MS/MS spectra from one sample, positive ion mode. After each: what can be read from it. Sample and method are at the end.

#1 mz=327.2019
main peaks (>25%) at m/z 89.0599 [C4H9O2+]	133.0863 [C6H13O3+ (loss of C8H18O5)]	98.9844.
other peaks (<25%) at m/z 327.1989 [C14H31O8+ (precursor)]	91.0544 [C7H7+]	177.1124 [C8H17O4+ (loss of C6H14O4)]	105.0702 [C8H9+]	95.0858 [C7H11+]	81.0703 [C6H9+]	119.0855 [C9H11+]	149.0964 [C10H13O+ (loss of C4H18O7)]	93.0701 [C7H9+]	109.1015 [C8H13+]	133.1017 [C10H13+ (loss of C4H18O8)]	107.0857 [C8H11+]	161.0963 [C11H13O+ (loss of C3H18O7)]	121.1014 [C9H13+]	147.1172 [C11H15+ (loss of C3H16O8)]	123.0806 [C8H11O+]	151.0758 [C9H11O2+ (loss of C5H20O6)]	131.0858 [C10H11+ (loss of C4H20O8)]	174.9926	145.1012 [C11H13+ (loss of C3H18O8)]	87.0444 [C4H7O2+]	203.1445	83.0857 [C6H11+]	97.0650 [C6H9O+]	135.1170 [C10H15+ (loss of C4H16O8)]	147.0804 [C10H11O+ (loss of C4H20O7)]	291.1952	171.1169 [C13H15+ (loss of CH16O8)]	203.1075	109.0651 [C7H9O+]	125.0605	95.0494	157.1010.
[M+H]+ of C14H30O8; best candidate, uncertain: heptaethylene glycol, OCCOCCOCCOCCOCCOCCOCCO. Elutes at 15 s.
Structure candidates for C14H30O8 [M+H]+, most likely first: heptaethylene glycol, OCCOCCOCCOCCOCCOCCOCCO, p=0.61 | not listed, p=0.39

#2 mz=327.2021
main peaks (>25%) at m/z 89.0600 [C4H9O2+]	98.9844	133.0861 [C6H13O3+ (loss of C8H18O5)]	327.1990 [C14H31O8+ (precursor)].
other peaks (<25%) at m/z 91.0544 [C7H7+]	107.0857 [C8H11+]	177.1126 [C8H17O4+ (loss of C6H14O4)]	95.0857 [C7H11+]	105.0703 [C8H9+]	109.1015 [C8H13+]	174.9929	107.0492 [C7H7O+]	291.1955	145.1015 [C11H13+ (loss of C3H18O8)]	119.0858 [C9H11+]	121.1015 [C9H13+]	309.1493	133.1017 [C10H13+ (loss of C4H18O8)]	81.0701 [C6H9+]	121.0649 [C8H9O+]	93.0700 [C7H9+]	135.1169 [C10H15+ (loss of C4H16O8)]	273.1847	309.1845	157.1018 [C12H13+ (loss of C2H18O8)]	159.1170 [C12H15+ (loss of C2H16O8)]	185.0970	149.0963 [C10H13O+ (loss of C4H18O7)]	85.1011 [C6H13+]	123.0802 [C8H11O+]	253.0857	147.1171 [C11H15+ (loss of C3H16O8)]	203.1071	131.0858 [C10H11+ (loss of C4H20O8)]	109.0652 [C7H9O+]	185.1323.
[M+H]+ of C14H30O8; best candidate, uncertain: heptaethylene glycol, OCCOCCOCCOCCOCCOCCOCCO. Elutes at 21 s.
Structure candidates for C14H30O8 [M+H]+, most likely first: heptaethylene glycol, OCCOCCOCCOCCOCCOCCOCCO, p=0.61 | not listed, p=0.39

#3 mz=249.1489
main peaks (>25%) at m/z 231.1746	249.1493 [C15H21O3+ (precursor)]	161.0963 [C11H13O+ (loss of C4H8O2)]	231.1387 [C15H19O2+ (loss of H2O)]	203.1068 [C13H15O2+ (loss of C2H6O)]	231.1019	119.0857 [C9H11+ (loss of C6H10O3)]	203.1431 [C14H19O+ (loss of CH2O2)]	133.1014 [C10H13+ (loss of C5H8O3)]	175.1120 [C12H15O+ (loss of C3H6O2)]	189.1277 [C13H17O+ (loss of C2H4O2)]	147.1169 [C11H15+ (loss of C4H6O3)]	95.0857 [C7H11+ (loss of C8H10O3)]	189.1640	105.0702 [C8H9+ (loss of C7H12O3)]	157.1013 [C12H13+ (loss of C3H8O3)]	185.1325 [C14H17+ (loss of CH2O2 + H2O)]	107.0859 [C8H11+ (loss of C7H10O3)]	81.0701 [C6H9+ (loss of C9H12O3)]	93.0702 [C7H9+ (loss of C8H12O3)]	189.0905 [C12H13O2+ (loss of C3H8O)]	161.1326 [C12H17+ (loss of C3H4O3)]	121.1013 [C9H13+ (loss of C6H8O3)]	175.1486 [C13H19+ (loss of C2H2O3)]	203.0690	147.0805 [C10H11O+ (loss of C5H10O2)]	145.1018 [C11H13+ (loss of C4H8O3)]	131.0860 [C10H11+ (loss of C5H10O3)]	143.0857 [C11H11+ (loss of C4H10O3)].
other peaks (<25%) at m/z 175.0753 [C11H11O2+ (loss of C4H10O)]	159.1174 [C12H15+ (loss of C3H6O3)]	91.0542 [C7H7+ (loss of C8H14O3)]	171.1169 [C13H15+ (loss of C2H6O3)]	185.0971 [C13H13O+ (loss of C2H8O2)]	203.1799	109.0650 [C7H9O+ (loss of C8H12O2)].
Likely formula C15H20O3 ([M+H]+, ion C15H21O3+). Elutes at 22 s.

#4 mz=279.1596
main peaks (>25%) at m/z 149.0237 [C8H5O3+ (loss of C8H18O)].
other peaks (<25%) at m/z 95.0858 [C7H11+ (loss of C9H12O4)]	145.1016 [C11H13+ (loss of C5H10O4)]	233.1540 [C15H21O2+ (loss of CH2O2)]	233.1174 [C14H17O3+ (loss of C2H6O)]	215.1084	261.1491 [C16H21O3+ (loss of H2O)]	109.1013 [C8H13+ (loss of C8H10O4)]	187.1120 [C13H15O+ (loss of C3H8O3)]	261.1121	107.0856 [C8H11+ (loss of C8H12O4)]	121.1016 [C9H13+ (loss of C7H10O4)]	205.1225 [C13H17O2+ (loss of C3H6O2)]	173.0966 [C12H13O+ (loss of C4H10O3)]	173.1324 [C13H17+ (loss of C3H6O4)]	191.1077 [C12H15O2+ (loss of C4H8O2)]	219.1012 [C13H15O3+ (loss of C3H8O)]	279.1610 [C16H23O4+ (precursor)]	215.1427 [C15H19O+ (loss of CH2O2 + H2O)]	93.0700 [C7H9+ (loss of C9H14O4)]	243.1395	135.0806 [C9H11O+ (loss of C7H12O3)]	81.0703 [C6H9+ (loss of C10H14O4)]	119.0856 [C9H11+ (loss of C7H12O4)]	131.0858 [C10H11+ (loss of C6H12O4)]	159.1178 [C12H15+ (loss of C4H8O4)]	261.1870	105.0703 [C8H9+ (loss of C8H14O4)]	87.0444 [C4H7O2+ (loss of C12H16O2)]	219.1387 [C14H19O2+ (loss of C2H4O2)]	133.1017 [C10H13+ (loss of C6H10O4)]	159.0811 [C11H11O+ (loss of C5H12O3)]	163.1124 [C11H15O+ (loss of C5H8O3)]	167.0347 [C8H7O4+ (loss of C8H16)]	219.0601	109.0650 [C7H9O+ (loss of C9H14O3)].
Likely formula C16H22O4 ([M+H]+, ion C16H23O4+). Elutes at 26 s.
Structure candidates for C16H22O4 [M+H]+, most likely first: Dibutyl phthalate, CCCCOC(=O)c1ccccc1C(=O)OCCCC, p=0.27 | Diisobutyl phthalate, CC(C)COC(=O)c1ccccc1C(=O)OCC(C)C, p=0.07 | Octyl hydrogen phthalate, CCCCCCCCOC(=O)c1ccccc1C(=O)O, p=0.04 | MEHP, CCCCC(CC)COC(=O)c1ccccc1C(=O)O, p=0.04 | Di-tert-butyl phthalate, CC(C)(C)OC(=O)c1ccccc1C(=O)OC(C)(C)C, p=0.04 | not listed, p=0.54

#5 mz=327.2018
main peaks (>25%) at m/z 89.0599 [C4H9O2+]	133.0861 [C6H13O3+ (loss of C8H18O5)]	98.9844.
other peaks (<25%) at m/z 327.1990 [C14H31O8+ (precursor)]	91.0544 [C7H7+]	177.1128 [C8H17O4+ (loss of C6H14O4)]	95.0856 [C7H11+]	81.0701 [C6H9+]	107.0856 [C8H11+]	135.0807 [C9H11O+ (loss of C5H20O7)]	145.1015 [C11H13+ (loss of C3H18O8)]	93.0703 [C7H9+]	121.1015 [C9H13+]	107.0494 [C7H7O+]	105.0701 [C8H9+]	309.1487	109.1013 [C8H13+]	119.0858 [C9H11+]	159.1176 [C12H15+ (loss of C2H16O8)]	143.0857 [C11H11+ (loss of C3H20O8)]	175.1128 [C12H15O+ (loss of C2H16O7)]	83.0859 [C6H11+]	161.0968 [C11H13O+ (loss of C3H18O7)]	174.9930	273.1859	131.0859 [C10H11+ (loss of C4H20O8)]	147.1173 [C11H15+ (loss of C3H16O8)]	185.1323	157.1016 [C12H13+ (loss of C2H18O8)]	309.1843	87.0442 [C4H7O2+]	281.1574	149.1328	295.0988	121.0652	281.1905.
[M+H]+ of C14H30O8; best candidate, uncertain: heptaethylene glycol, OCCOCCOCCOCCOCCOCCOCCO. Elutes at 26 s.
Structure candidates for C14H30O8 [M+H]+, most likely first: heptaethylene glycol, OCCOCCOCCOCCOCCOCCOCCO, p=0.61 | not listed, p=0.39

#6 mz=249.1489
main peaks (>25%) at m/z 231.1749	249.1492 [C15H21O3+ (precursor)]	203.1435 [C14H19O+ (loss of CH2O2)]	161.0966 [C11H13O+ (loss of C4H8O2)]	231.1386 [C15H19O2+ (loss of H2O)]	119.0857 [C9H11+ (loss of C6H10O3)]	203.1068 [C13H15O2+ (loss of C2H6O)]	231.1016	189.1640	133.1015 [C10H13+ (loss of C5H8O3)]	175.1121 [C12H15O+ (loss of C3H6O2)]	189.1281 [C13H17O+ (loss of C2H4O2)]	105.0702 [C8H9+ (loss of C7H12O3)]	147.1168 [C11H15+ (loss of C4H6O3)]	107.0856 [C8H11+ (loss of C7H10O3)]	189.0910 [C12H13O2+ (loss of C3H8O)]	159.1173 [C12H15+ (loss of C3H6O3)]	157.1015 [C12H13+ (loss of C3H8O3)]	95.0858 [C7H11+ (loss of C8H10O3)]	175.1484 [C13H19+ (loss of C2H2O3)]	147.0805 [C10H11O+ (loss of C5H10O2)]	161.1326 [C12H17+ (loss of C3H4O3)]	143.0860 [C11H11+ (loss of C4H10O3)]	185.1328 [C14H17+ (loss of CH2O2 + H2O)].
other peaks (<25%) at m/z 109.1014 [C8H13+ (loss of C7H8O3)]	175.0753 [C11H11O2+ (loss of C4H10O)]	145.1016 [C11H13+ (loss of C4H8O3)]	91.0544 [C7H7+ (loss of C8H14O3)]	131.0859 [C10H11+ (loss of C5H10O3)]	81.0702 [C6H9+ (loss of C9H12O3)]	203.0706	123.0804 [C8H11O+ (loss of C7H10O2)]	171.1172 [C13H15+ (loss of C2H6O3)]	185.0965 [C13H13O+ (loss of C2H8O2)]	121.0649 [C8H9O+ (loss of C7H12O2)]	231.0663.
Likely formula C15H20O3 ([M+H]+, ion C15H21O3+). Elutes at 29 s.

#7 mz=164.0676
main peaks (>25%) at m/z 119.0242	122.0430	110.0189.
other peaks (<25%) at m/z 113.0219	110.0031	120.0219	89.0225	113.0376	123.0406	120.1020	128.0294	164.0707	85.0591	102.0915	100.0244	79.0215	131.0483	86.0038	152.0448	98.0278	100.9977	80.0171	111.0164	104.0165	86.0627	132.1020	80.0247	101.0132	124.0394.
No formula scored well. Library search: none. Elutes at 41 s.

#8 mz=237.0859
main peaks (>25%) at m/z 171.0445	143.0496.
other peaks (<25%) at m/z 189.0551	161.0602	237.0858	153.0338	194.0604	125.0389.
Probably not a sample metabolite as such: calcium adduct ion, CaC11H19NS+. Elutes at 42 s.

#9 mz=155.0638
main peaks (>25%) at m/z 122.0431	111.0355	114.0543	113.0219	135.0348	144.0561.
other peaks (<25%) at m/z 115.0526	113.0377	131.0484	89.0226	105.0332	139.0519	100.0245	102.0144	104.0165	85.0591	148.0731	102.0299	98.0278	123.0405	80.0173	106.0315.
No formula scored well. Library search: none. Elutes at 43 s.

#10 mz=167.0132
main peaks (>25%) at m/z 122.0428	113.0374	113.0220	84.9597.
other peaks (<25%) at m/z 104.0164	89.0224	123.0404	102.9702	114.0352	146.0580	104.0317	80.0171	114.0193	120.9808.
Probably not a sample metabolite as such: calcium adduct ion, CaC5H7N2O2+. A better scan would help confirm this. Elutes at 45 s.

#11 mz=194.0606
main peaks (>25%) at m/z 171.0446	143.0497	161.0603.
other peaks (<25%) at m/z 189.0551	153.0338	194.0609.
Probably not a sample metabolite as such: calcium adduct ion, CaC7H12N3O+. Elutes at 48 s.

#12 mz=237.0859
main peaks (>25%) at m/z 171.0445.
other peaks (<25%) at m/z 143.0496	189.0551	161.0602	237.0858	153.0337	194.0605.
Probably not a sample metabolite as such: calcium adduct ion, CaC11H19NS+. Elutes at 49 s.

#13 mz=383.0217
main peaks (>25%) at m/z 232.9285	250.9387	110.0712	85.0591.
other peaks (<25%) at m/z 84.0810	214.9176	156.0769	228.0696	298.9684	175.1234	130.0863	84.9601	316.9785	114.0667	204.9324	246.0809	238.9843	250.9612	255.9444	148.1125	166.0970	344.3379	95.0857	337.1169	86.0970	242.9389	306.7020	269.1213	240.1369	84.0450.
Likely inorganic or metal-containing ion. A better scan would help confirm this. Elutes at 53 s.

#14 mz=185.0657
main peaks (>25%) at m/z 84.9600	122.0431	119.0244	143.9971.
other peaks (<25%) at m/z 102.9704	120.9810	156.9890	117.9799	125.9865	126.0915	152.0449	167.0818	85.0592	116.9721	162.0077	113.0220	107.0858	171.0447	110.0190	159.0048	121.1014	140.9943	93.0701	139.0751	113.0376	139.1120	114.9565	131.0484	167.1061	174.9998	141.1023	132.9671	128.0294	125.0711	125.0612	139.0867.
No formula scored well. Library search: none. Elutes at 53 s.

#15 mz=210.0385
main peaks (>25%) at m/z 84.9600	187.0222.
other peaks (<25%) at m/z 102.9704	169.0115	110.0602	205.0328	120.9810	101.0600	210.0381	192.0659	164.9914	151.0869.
Small ions: 110.0602 C6H8NO+, 101.0600 C5H9O2+. No formula scored well. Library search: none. Elutes at 54 s.

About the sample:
Source given for the study: environmental samples
Mass spectrometer: Q Exactive
Material: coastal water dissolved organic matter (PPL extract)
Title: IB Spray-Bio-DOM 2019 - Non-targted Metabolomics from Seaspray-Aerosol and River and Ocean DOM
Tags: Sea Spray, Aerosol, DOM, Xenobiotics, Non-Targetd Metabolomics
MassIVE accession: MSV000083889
